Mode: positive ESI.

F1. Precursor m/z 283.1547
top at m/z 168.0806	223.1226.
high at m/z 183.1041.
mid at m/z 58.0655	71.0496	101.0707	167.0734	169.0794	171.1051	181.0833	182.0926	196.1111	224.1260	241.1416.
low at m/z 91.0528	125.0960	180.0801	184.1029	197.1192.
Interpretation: Tentative formulas, best first: C16H19N4O+ (65% of fragment height). If right, neutral C16H18N4O, [M+H]+. Assuming C16H19N4O+: assigned ions: 223.1226 C15H15N2+, 196.1111 C14H14N+, 168.0806 C12H10N+, 101.0707 C4H9N2O+, 71.0496 C4H7O+, 58.0655 C3H8N+. tR 382 s.

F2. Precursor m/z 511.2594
top at m/z 121.0646 [C8H9O+]	256.1326 [C16H18NO2+].
mid at m/z 91.0539 [C7H7+]	138.0914 [C8H12NO+]	257.1363.
low at m/z 122.0683.
Interpretation: Tentatively N-[2-(4-hydroxyphenyl)ethyl]-2-phenylacetamide, O=C(Cc1ccccc1)NCCc1ccc(O)cc1 (C16H17NO2, [2M+H]+). This ion alone may not settle the call. tR 382 s.

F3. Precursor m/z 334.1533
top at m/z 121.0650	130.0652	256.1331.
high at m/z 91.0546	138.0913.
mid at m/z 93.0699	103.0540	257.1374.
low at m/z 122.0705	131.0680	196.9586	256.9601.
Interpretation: Fragments with one fitting formula: 138.0913 C8H12NO+, 130.0652 C9H8N+, 121.0650 C8H9O+, 103.0540 C8H7+, 93.0699 C7H9+, 91.0546 C7H7+. Possible markers: 130.0652 (indole methylene), 91.0546 (benzyl or tropylium). tR 383 s.

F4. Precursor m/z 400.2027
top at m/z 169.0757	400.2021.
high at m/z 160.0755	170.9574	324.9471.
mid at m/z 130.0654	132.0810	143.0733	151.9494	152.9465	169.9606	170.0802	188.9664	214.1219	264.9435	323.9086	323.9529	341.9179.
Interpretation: Fragments with one fitting formula: 132.0810 C9H10N+, 130.0654 C9H8N+. tR 395 s.

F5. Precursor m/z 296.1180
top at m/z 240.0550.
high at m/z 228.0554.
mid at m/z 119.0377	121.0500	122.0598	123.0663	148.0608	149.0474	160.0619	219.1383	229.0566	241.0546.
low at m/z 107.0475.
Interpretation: Precursor loses C4H8 to 240.0550, C5H8 to 228.0554. Fragments with one fitting formula: 160.0619 C7H6N5+, 123.0663 C5H7N4+. tR 398 s.

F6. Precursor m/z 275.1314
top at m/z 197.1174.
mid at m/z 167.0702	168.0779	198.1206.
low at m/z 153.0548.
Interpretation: Tentative formulas, best first: C13H23O4S+ (83% of fragment height). tR 407 s.

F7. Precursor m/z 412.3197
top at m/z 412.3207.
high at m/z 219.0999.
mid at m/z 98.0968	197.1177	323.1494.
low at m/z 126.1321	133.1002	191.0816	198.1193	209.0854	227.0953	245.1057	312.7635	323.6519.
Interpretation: Tentative composition C27H42NO2+. A better scan would help confirm this. tR 408 s.

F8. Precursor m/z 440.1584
top at m/z 182.0500 [C6H8N5S+]	197.1179 [C11H17O3+]	248.0968 [C11H14N5S+ (C7H12O6 lost)]	308.1178 [C13H18N5O2S+ (C5H8O4 lost)]	440.1599 [precursor].
high at m/z 231.0702 [C11H11N4S+].
mid at m/z 127.0755 [C7H11O2+]	175.0960 [C8H15O4+]	181.0558	198.1188	205.0555	206.0595	216.0453	249.1010	309.1189.
low at m/z 194.0494	365.0948.
Interpretation: Tentative composition C18H26N5O6S+. tR 415 s.

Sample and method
Sample origin: Streptomyces coelicolor
Mass spectrometer: ESI-qQTOF Impact II
Genotype: host without cluster
Method: positive mode LC-MS/MS
Strain: M1146
Extract: ethyl acetate crude extract
Medium: A1 medium
Study: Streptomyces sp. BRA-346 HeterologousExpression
